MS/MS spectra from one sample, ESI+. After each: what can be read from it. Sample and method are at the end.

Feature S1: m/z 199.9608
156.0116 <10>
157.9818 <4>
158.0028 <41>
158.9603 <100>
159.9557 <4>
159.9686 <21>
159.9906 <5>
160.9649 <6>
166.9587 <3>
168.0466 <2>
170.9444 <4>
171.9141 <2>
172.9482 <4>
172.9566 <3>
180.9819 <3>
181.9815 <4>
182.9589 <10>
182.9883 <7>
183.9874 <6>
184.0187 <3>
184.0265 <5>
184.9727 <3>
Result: Likely inorganic or metal-containing ion. RT 0.7 min.

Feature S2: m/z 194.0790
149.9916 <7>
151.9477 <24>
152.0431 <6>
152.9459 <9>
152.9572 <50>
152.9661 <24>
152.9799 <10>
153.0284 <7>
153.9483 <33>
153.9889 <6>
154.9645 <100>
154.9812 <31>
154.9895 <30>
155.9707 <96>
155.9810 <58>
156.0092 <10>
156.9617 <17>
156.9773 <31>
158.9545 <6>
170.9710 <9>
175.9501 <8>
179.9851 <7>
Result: Likely inorganic or metal-containing ion. A better scan would help confirm this. RT 0.7 min.

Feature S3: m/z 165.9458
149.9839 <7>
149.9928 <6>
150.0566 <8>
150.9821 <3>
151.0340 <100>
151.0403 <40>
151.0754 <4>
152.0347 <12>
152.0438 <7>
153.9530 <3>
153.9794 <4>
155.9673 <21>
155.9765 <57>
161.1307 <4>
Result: Likely inorganic or metal-containing ion. A better scan would help confirm this. RT 0.7 min.

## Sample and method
Sample origin: Zostera marina
Study design: Eelgrass (Zostera marina) leaf surface and whole tissue metabolites were compared across extraction methods by LC-MS/MS to understand chemical defence against epiphytic yeasts. Surface extracts were obtained by C18 adsorption or isopropanol dipping, and whole leaf extracts by methanol extraction before and after surface removal.
Extract: surface-free whole leaf, methanol ASE
Material: leaf
Method: UPLC-QTOF DDA MS/MS, 1 uL injection
Title: Zostera 171106 CDWpeak 150-1200mz
Tags: seagrass
Repository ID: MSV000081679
